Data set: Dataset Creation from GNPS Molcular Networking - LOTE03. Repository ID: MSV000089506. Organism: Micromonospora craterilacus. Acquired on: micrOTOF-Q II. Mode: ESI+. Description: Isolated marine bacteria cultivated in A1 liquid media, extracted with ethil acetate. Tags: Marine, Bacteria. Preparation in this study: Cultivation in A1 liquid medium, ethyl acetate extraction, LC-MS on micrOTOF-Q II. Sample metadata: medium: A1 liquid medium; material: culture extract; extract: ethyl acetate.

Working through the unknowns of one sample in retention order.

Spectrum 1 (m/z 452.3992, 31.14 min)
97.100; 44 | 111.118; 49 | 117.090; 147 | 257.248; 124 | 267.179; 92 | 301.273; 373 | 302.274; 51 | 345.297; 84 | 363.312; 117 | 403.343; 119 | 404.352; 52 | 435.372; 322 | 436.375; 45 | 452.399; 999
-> Losses from the precursor: NH3 to 435.372. By mass alone: 111.118 C8H15+, 97.100 C7H13+.

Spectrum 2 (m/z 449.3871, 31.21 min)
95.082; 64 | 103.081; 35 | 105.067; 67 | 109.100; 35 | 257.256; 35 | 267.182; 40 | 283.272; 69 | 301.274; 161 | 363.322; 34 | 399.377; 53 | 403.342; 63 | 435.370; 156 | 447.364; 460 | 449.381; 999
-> Ranked ion formulas (unconfirmed): C25H53O6+ (score 0.22, explains 50%). Losses from the precursor: C2H6O to 403.342.

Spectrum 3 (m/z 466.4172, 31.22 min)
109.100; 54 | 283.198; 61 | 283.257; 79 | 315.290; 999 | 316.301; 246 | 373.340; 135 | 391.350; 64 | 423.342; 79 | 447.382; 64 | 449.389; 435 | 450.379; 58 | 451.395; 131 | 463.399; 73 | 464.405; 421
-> Ranked ion formulas (unconfirmed): C31H52N3+ (score 0.84, explains 56%). Top candidate: [M+H]+ of C31H51N3. Assuming C31H52N3+: assigned ions: 449.389 C31H49N2+, 316.301 C22H38N+, 109.100 C8H13+. Losses from the precursor: NH3 to 449.389.

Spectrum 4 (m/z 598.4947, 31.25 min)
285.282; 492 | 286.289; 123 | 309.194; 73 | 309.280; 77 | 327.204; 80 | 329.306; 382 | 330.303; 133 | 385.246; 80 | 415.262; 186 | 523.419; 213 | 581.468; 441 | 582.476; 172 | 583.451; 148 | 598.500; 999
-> Ranked ion formulas (unconfirmed): C37H64N3O3+ (score 0.26, explains 82%). Losses from the precursor: NH3 to 581.468.

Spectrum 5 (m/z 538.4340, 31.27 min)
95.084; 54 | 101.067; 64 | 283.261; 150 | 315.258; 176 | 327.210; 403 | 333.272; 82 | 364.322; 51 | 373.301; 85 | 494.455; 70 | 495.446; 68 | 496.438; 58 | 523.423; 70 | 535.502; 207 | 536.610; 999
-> Tentative composition C28H60NO8+. This scan alone may not settle the call. Some main peaks are unassigned, so the spectrum may be mixed.

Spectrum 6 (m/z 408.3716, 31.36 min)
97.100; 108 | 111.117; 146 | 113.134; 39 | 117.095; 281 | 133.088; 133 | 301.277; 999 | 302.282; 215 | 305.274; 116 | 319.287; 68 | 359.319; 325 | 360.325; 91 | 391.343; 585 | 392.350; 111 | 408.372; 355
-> Likely formula C22H46O5 ([M+NH4]+, ion C22H50NO5+).

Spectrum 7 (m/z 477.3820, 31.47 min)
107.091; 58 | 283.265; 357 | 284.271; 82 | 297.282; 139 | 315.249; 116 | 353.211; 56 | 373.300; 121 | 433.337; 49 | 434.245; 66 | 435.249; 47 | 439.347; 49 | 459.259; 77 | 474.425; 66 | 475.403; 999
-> Tentative composition C26H53O7+. Another ion of the same compound would help confirm this.

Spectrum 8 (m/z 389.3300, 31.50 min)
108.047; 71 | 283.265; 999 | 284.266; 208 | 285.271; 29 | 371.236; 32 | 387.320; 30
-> Ranked ion formulas (unconfirmed): C22H45O5+ (score 0.15, explains 34%).

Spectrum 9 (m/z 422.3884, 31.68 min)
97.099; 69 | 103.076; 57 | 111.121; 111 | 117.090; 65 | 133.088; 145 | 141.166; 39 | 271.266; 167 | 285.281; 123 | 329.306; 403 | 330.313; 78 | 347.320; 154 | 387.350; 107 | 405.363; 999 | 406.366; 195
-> Losses from the precursor: NH3 to 405.363, H2O + NH3 to 387.350.

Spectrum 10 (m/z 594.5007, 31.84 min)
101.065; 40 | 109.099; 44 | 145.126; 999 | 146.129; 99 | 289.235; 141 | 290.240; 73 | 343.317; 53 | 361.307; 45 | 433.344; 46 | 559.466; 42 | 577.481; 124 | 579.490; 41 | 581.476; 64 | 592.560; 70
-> Tentative composition C32H68NO8+. This scan alone may not settle the call. Some main peaks are unassigned, so the spectrum may be mixed.

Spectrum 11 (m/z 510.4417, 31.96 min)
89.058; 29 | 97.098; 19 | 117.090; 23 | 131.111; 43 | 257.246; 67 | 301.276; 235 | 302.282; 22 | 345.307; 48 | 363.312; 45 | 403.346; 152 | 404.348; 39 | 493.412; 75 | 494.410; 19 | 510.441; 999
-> Likely formula C27H56O7 ([M+NH4]+, ion C27H60NO7+).

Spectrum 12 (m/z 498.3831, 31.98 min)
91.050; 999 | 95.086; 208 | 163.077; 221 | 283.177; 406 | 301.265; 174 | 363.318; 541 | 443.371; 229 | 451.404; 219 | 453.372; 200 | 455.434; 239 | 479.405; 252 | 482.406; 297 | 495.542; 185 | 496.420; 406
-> By mass alone: 95.086 C7H11+.

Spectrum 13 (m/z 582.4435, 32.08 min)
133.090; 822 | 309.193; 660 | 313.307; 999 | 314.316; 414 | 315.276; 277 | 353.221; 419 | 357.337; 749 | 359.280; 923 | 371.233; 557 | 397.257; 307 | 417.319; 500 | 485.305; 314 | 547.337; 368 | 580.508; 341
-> Ranked ion formulas (unconfirmed): C33H60NO7+ (score 0.10, explains 79%).

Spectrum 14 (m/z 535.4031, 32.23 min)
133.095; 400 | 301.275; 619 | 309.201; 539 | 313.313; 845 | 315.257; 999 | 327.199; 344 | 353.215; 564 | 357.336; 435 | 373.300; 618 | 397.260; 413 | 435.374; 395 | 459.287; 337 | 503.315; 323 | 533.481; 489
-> Not annotated.

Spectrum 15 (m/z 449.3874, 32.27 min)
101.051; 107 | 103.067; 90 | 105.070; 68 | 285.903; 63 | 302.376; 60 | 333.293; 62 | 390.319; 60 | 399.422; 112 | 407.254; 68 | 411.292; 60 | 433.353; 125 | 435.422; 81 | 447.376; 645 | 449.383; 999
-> Tentative composition C25H53O6+. Another ion of the same compound would help confirm this.

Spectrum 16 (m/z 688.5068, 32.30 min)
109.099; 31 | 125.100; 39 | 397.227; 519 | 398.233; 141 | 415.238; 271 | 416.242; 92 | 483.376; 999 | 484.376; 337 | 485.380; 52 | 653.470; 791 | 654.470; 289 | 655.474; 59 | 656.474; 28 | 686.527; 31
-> Composition C37H70NO10+; not identified further. Class: Glycerolipids. Estimated probability 0.99.
Peak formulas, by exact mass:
  653.470 = C37H65O9+ (H2O + NH3 lost)
  415.238 = C21H35O8+

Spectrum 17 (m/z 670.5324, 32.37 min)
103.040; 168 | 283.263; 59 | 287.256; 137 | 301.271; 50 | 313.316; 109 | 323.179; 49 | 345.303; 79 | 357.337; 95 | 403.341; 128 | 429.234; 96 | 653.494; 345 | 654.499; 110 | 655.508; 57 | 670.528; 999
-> Ranked ion formulas (unconfirmed): C38H72NO8+ (score 0.18, explains 84%).

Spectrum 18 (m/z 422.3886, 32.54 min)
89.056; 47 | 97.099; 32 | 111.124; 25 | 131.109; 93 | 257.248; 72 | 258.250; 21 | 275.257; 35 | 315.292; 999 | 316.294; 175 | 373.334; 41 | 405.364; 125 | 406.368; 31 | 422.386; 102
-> Likely formula C23H48O5 ([M+NH4]+, ion C23H52NO5+). Some main peaks are unassigned, so the spectrum may be mixed.

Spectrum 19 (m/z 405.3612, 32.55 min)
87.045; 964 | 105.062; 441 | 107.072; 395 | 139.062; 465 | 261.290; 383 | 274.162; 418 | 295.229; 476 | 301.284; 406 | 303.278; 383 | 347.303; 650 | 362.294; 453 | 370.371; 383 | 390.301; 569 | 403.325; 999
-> Tentative composition C23H49O5+. Another ion of the same compound would help confirm this. Some main peaks are unassigned, so the spectrum may be mixed.

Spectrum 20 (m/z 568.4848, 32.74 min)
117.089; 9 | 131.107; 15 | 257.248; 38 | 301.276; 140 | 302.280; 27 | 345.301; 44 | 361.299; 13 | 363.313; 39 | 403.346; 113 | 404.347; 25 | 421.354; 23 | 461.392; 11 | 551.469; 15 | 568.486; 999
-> Tentative composition C30H66NO8+. Class: Organooxygen compounds. Estimated probability 0.84.
Peak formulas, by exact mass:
  568.486 = C30H66NO8+ (precursor)
  421.354 = C23H49O6+ (C7H17NO2 lost)
  363.313 = C20H43O5+
  257.248 = C16H33O2+
  131.107 = C7H15O2+
  117.089 = C6H13O2+

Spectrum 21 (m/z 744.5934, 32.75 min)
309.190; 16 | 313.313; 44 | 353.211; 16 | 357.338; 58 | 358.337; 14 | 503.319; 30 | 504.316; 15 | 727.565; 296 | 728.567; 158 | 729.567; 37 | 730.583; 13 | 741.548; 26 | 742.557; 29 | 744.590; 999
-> Ranked ion formulas (unconfirmed): C42H83NO7P+ (score 0.45, explains 82%). Losses from the precursor: NH3 to 727.565.

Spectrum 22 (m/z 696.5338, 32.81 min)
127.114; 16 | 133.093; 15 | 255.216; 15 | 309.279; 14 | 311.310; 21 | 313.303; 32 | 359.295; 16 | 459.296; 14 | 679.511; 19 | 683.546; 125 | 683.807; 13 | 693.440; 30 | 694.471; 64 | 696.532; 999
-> Losses from the precursor: NH3 to 679.511.

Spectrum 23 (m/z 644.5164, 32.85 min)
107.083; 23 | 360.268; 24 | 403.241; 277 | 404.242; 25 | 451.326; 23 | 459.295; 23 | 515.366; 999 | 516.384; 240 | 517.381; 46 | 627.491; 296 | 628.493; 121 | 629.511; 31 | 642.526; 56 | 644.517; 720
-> Ranked ion formulas (unconfirmed): C42H66N3O2+ (score 0.25, explains 77%); C35H70N3O7+ (score 0.18, explains 77%). Losses from the precursor: NH3 to 627.491.

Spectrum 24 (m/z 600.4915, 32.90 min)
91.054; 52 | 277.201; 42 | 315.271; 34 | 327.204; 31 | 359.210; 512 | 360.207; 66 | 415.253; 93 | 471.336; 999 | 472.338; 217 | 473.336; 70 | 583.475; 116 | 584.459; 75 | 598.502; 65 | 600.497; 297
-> Ranked ion formulas (unconfirmed): C34H66NO7+ (score 0.10, explains 83%).

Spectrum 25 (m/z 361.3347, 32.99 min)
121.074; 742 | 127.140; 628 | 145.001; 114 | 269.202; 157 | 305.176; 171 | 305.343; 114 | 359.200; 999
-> Tentative composition C21H45O4+. Another ion of the same compound would help confirm this.

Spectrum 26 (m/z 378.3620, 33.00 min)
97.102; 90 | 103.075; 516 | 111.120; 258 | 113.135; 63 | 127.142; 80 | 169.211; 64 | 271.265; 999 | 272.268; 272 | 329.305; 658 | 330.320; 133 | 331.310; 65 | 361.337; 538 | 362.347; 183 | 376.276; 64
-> Likely formula C21H44O4 ([M+NH4]+, ion C21H48NO4+). Some main peaks are unassigned, so the spectrum may be mixed.

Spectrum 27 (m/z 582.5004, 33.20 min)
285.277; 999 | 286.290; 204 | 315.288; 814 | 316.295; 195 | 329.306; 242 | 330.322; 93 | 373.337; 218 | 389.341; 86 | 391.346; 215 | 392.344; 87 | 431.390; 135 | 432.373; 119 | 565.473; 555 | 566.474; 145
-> Ranked ion formulas (unconfirmed): C37H64N3O2+ (score 0.19, explains 90%). Losses from the precursor: NH3 to 565.473.

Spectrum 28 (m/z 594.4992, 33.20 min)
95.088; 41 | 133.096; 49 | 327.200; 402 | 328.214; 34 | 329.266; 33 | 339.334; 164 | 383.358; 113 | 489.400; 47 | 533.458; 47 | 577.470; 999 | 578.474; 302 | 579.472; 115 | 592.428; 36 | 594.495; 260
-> [M+NH4]+ of C32H64O8; a weak lead is CCCCCCCCC=CCCCCCCCCOCCOCCOCCOCCOCCOCCOCCO or something close to it. Estimated probability 0.53.
Chance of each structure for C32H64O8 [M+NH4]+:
  0.53 CCCCCCCCC=CCCCCCCCCOCCOCCOCCOCCOCCOCCOCCO
  0.47 other
Peak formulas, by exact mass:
  594.495 = C32H68NO8+ (precursor)
  577.470 = C32H65O8+ (NH3 lost)
  327.200 = C14H31O8+

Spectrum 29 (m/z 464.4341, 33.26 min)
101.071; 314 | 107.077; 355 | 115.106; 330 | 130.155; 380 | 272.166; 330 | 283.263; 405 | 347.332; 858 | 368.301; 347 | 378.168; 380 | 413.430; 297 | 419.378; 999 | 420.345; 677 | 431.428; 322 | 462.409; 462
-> Losses from the precursor: C2H7N to 419.378. By mass alone: 101.071 C4H9N2O+.
